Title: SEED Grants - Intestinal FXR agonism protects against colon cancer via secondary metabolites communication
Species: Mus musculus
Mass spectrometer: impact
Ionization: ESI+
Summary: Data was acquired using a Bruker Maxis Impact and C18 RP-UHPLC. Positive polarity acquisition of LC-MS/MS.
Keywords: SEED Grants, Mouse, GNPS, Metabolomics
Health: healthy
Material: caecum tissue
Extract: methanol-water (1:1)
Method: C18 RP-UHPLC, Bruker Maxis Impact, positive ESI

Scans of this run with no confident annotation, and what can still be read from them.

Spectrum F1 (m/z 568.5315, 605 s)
264.267 999 C18H34N+
566.567 913
282.278 293 C18H36NO+
265.269 257
252.269 255 C17H34N+
300.287 121
328.321 63 C20H42NO2+
253.267 53
565.334 52
301.293 45
283.282 39
Annotation: Best ion formula, uncertain: C35H70NO4+. A better scan would help confirm this. Estimated probability 0.75.
Chance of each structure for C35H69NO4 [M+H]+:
  0.25 CCCCCCCCCCCCCC=CC(O)C(CO)NC(=O)CCCCCCCCCCCCCCCOC
  0.75 other

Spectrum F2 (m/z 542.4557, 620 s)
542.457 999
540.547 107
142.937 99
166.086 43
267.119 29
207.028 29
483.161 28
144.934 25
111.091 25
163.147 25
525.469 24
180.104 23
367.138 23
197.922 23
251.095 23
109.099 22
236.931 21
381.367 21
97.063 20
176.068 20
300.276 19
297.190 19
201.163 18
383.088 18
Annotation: Low-mass fragments fit 166.086 C9H12NO2+, 111.091 C6H11N2+. No formula scored well. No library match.

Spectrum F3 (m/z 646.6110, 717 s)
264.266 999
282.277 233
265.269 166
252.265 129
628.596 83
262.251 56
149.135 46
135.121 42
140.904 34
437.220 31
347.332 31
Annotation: The ion is C42H80NO3+. A better scan would help confirm this. Some main peaks are unassigned, so the spectrum may be mixed.
